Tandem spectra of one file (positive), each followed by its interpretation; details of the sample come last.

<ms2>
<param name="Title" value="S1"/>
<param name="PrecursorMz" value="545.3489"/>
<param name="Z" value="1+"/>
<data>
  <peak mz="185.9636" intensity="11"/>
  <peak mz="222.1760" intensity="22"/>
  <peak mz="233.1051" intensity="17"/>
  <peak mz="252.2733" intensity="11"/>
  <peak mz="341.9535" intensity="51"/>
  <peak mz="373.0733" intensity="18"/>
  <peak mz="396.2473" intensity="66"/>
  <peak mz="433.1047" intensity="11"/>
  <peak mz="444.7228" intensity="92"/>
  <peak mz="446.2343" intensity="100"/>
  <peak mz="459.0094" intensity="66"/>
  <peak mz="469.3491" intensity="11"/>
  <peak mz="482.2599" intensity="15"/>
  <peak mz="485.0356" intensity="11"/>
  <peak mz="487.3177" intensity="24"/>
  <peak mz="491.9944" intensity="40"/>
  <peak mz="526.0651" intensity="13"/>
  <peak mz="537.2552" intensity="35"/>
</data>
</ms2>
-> Tentative composition C31H50N2O4P+. This ion alone may not settle the call. Some main peaks are unassigned, so the spectrum may be mixed. RT = 5.6 min

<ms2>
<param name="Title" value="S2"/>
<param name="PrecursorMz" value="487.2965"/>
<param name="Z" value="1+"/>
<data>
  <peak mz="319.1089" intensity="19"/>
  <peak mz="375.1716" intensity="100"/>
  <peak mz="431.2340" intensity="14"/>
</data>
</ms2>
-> Tentatively CC(C)(C)c1cc2c(c(C(C)(C)C)c1)OP(=O)(O)Oc1c(cc(C(C)(C)C)cc1C(C)(C)C)C2 (C29H43O4P, [M+H]+). Class: Organic phosphoric acids and derivatives. RT = 5.8 min.
Possible structures for C29H43O4P [M+H]+ (probability): 0.54 CC(C)(C)c1cc2c(c(C(C)(C)C)c1)OP(=O)(O)Oc1c(cc(C(C)(C)C)cc1C(C)(C)C)C2; 0.04 CC(C)(C)c1ccc2c(C(C)(C)C)c1Cc1c(C(C)(C)C)ccc(c1C(C)(C)C)OP(=O)(O)O2; 0.04 COP1(=O)Oc2c(cc(C(C)(C)C)cc2C(C)(C)C)-c2cc(C(C)(C)C)cc(C(C)(C)C)c2O1; 0.04 CC(C)(C)c1cc2c(c(C(C)(C)C)c1)Cc1c(cc(C(C)(C)C)cc1C(C)(C)C)OP(=O)(O)O2; 0.34 other
Annotated peaks: 319.1089 C17H20O4P+ (C12H24 lost); 375.1716 C21H28O4P+ (C8H16 lost); 431.2340 C25H36O4P+ (C4H8 lost)

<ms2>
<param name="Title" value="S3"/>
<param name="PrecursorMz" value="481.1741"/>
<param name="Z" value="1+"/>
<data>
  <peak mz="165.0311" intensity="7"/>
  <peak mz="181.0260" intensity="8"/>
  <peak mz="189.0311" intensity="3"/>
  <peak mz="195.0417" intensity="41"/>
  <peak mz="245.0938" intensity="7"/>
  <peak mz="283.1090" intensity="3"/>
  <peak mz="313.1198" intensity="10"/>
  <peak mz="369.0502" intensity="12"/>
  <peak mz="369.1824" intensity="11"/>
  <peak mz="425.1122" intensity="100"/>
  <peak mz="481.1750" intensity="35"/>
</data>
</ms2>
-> Precursor loses C4H8 to 425.1122. Ranked ion formulas (unconfirmed): C20H35O9P2+ (100% of fragment height); C25H31NaO6P+ (100% of fragment height). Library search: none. RT = 5.3 min

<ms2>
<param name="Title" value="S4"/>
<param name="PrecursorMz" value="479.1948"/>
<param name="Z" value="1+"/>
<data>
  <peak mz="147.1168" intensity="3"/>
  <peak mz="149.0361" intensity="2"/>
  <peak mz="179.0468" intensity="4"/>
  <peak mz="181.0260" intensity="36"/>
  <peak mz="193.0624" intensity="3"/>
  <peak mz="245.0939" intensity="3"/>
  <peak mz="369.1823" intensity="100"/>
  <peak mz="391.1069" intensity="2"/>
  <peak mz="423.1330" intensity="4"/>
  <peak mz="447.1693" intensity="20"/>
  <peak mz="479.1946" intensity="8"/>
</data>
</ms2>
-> Precursor loses CH4O to 447.1693. Ranked ion formulas (unconfirmed): C21H37O8P2+ (100% of fragment height); C26H33NaO5P+ (100% of fragment height). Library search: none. RT = 5.4 min

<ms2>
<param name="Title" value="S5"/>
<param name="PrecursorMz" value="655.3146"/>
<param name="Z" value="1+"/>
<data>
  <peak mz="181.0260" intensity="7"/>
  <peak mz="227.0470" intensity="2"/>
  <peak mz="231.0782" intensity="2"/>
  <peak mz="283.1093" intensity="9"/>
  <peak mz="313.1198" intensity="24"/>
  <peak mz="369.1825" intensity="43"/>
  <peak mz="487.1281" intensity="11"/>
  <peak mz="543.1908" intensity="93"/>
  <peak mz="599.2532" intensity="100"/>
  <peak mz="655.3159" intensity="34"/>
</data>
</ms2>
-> Precursor loses C4H8 to 599.2532. Ranked ion formulas (unconfirmed): C40H44N2NaO5+ (100% of fragment height). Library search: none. RT = 5.8 min

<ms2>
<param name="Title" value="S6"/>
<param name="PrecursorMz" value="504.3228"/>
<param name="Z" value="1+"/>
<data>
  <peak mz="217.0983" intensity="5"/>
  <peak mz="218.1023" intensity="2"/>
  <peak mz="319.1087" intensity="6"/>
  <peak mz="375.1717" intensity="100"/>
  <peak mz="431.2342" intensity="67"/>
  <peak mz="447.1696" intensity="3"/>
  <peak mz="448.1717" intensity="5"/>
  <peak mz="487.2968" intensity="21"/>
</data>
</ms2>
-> Tentative composition C29H47NO4P+. RT = 5.4 min.
Possible structures for C29H43O4P [M+NH4]+ (probability): 0.47 CC(C)(C)c1cc2c(c(C(C)(C)C)c1)OP(=O)(O)Oc1c(cc(C(C)(C)C)cc1C(C)(C)C)C2; 0.53 other
Annotated peaks: 217.0983 C10H18O3P+; 319.1087 C17H20O4P+ (C12H27N lost); 375.1717 C21H28O4P+ (C8H19N lost); 431.2342 C25H36O4P+ (C4H11N lost); 487.2968 C29H44O4P+ (NH3 lost)

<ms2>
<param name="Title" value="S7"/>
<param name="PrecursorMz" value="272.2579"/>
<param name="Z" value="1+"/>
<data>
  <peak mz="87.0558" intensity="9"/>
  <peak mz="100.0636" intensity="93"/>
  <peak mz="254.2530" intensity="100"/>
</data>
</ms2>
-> The ion is C16H34NO2+. RT = 5.5 min

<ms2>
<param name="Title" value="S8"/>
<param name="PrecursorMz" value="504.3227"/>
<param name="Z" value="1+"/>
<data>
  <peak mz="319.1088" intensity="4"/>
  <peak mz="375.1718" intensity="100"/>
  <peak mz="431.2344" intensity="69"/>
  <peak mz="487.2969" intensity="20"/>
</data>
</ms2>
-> Tentative composition C29H47NO4P+. RT = 6.1 min.
Possible structures for C29H43O4P [M+NH4]+ (probability): 0.47 CC(C)(C)c1cc2c(c(C(C)(C)C)c1)OP(=O)(O)Oc1c(cc(C(C)(C)C)cc1C(C)(C)C)C2; 0.53 other
Annotated peaks: 319.1088 C17H20O4P+ (C12H27N lost); 375.1718 C21H28O4P+ (C8H19N lost); 431.2344 C25H36O4P+ (C4H11N lost); 487.2969 C29H44O4P+ (NH3 lost)

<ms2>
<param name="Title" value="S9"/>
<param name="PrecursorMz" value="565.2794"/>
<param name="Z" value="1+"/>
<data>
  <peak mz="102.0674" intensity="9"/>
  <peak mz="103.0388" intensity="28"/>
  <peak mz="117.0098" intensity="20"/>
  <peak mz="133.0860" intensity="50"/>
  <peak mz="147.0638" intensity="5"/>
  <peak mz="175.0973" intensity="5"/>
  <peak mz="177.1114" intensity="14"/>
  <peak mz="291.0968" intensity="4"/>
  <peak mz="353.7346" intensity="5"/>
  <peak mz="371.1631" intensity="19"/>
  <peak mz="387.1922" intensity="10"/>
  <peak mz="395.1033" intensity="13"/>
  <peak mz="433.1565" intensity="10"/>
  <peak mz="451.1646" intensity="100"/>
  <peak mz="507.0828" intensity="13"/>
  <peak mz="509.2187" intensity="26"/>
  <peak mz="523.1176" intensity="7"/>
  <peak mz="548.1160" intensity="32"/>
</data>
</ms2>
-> Precursor loses C4H8 to 509.2187. Small ions: 133.0860 C6H13O3+, 103.0388 C4H7O3+. No confident formula. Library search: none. RT = 5.0 min

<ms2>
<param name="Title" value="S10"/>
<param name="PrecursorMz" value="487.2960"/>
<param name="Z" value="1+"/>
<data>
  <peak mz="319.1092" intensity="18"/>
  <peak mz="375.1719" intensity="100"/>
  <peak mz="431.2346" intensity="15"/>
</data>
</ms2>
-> Tentatively CC(C)(C)c1cc2c(c(C(C)(C)C)c1)OP(=O)(O)Oc1c(cc(C(C)(C)C)cc1C(C)(C)C)C2 (C29H43O4P, [M+H]+). Class: Organic phosphoric acids and derivatives. RT = 5.3 min.
Possible structures for C29H43O4P [M+H]+ (probability): 0.54 CC(C)(C)c1cc2c(c(C(C)(C)C)c1)OP(=O)(O)Oc1c(cc(C(C)(C)C)cc1C(C)(C)C)C2; 0.04 CC(C)(C)c1ccc2c(C(C)(C)C)c1Cc1c(C(C)(C)C)ccc(c1C(C)(C)C)OP(=O)(O)O2; 0.04 COP1(=O)Oc2c(cc(C(C)(C)C)cc2C(C)(C)C)-c2cc(C(C)(C)C)cc(C(C)(C)C)c2O1; 0.04 CC(C)(C)c1cc2c(c(C(C)(C)C)c1)Cc1c(cc(C(C)(C)C)cc1C(C)(C)C)OP(=O)(O)O2; 0.34 other
Annotated peaks: 319.1092 C17H20O4P+ (C12H24 lost); 375.1719 C21H28O4P+ (C8H16 lost); 431.2346 C25H36O4P+ (C4H8 lost)

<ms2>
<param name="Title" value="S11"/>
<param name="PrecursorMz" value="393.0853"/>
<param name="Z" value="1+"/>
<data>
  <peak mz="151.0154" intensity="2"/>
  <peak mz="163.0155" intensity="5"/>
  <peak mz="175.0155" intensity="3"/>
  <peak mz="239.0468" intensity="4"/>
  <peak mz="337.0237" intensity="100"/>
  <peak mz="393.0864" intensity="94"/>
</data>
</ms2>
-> Precursor loses C4H8 to 337.0237. Ranked ion formulas (unconfirmed): C15H23O8P2+ (100% of fragment height); C20H19NaO5P+ (100% of fragment height). If right, neutral C15H22O8P2, [M+H]+. If C15H23O8P2+: peaks explained: 337.0237 C11H15O8P2+, 239.0468 C11H12O4P+, 163.0155 C5H8O4P+. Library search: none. RT = 4.9 min

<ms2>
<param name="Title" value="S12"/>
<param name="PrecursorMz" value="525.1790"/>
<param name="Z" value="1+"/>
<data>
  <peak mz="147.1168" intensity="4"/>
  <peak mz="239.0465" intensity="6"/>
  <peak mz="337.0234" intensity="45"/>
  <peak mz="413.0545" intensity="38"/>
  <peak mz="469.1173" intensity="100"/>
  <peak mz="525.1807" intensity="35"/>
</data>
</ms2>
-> Tentative composition C25H35O8P2+. RT = 5.3 min.
Possible structures for C25H34O8P2 [M+H]+ (probability): 0.13 CC(C)(C)c1ccc(OP2(=O)OCC3(COP(=O)(Oc4ccccc4)OC3)CO2)c(C(C)(C)C)c1 (in silico); 0.87 other
Annotated peaks: 147.1168 C11H15+; 239.0465 C11H12O4P+; 337.0234 C11H15O8P2+ (C14H20 lost); 413.0545 C17H19O8P2+ (C8H16 lost); 469.1173 C21H27O8P2+ (C4H8 lost); 525.1807 C25H35O8P2+ precursor

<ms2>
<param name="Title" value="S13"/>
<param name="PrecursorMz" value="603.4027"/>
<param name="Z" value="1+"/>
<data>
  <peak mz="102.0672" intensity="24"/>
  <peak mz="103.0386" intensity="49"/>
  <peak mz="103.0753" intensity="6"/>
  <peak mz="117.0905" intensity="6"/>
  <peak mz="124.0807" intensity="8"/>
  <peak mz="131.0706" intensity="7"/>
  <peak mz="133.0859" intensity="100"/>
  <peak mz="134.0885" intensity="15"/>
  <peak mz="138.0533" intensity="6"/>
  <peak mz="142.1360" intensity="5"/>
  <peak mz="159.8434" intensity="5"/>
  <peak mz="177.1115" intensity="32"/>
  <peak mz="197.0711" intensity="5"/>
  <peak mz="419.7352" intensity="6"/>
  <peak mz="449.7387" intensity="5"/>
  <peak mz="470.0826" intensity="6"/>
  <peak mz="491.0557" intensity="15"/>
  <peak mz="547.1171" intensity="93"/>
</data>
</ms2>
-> Small ions: 133.0859 C6H13O3+, 131.0706 C6H11O3+, 103.0753 C5H11O2+, 103.0386 C4H7O3+. No confident formula. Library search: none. RT = 5.1 min

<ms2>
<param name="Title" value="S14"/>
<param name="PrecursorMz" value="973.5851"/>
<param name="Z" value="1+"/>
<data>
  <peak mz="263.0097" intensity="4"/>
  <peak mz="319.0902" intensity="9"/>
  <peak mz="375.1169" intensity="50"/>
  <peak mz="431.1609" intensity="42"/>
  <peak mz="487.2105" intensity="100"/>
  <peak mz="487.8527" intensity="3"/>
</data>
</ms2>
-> Tentative composition C58H87O8P2+. This scan alone may not settle the call. RT = 5.9 min

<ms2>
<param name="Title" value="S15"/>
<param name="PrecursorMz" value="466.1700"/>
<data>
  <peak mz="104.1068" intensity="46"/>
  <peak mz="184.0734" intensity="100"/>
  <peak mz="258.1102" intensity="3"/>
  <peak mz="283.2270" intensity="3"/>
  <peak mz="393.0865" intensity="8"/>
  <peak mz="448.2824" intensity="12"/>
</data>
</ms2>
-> Small ions: 104.1068 C5H14NO+. Ranked ion formulas (unconfirmed): C22H28NO10+ (60% of fragment height); C19H30N3NaO7P+ (69% of fragment height). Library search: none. RT = 5.1 min

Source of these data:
Sample origin: Homo sapiens
Acquired on: LTQ Velos ETD
This injection: method: lipidomics LC-MS/MS positive mode; clinical group: reference population (no known metabolic disease); material: cerebrospinal fluid
Dataset: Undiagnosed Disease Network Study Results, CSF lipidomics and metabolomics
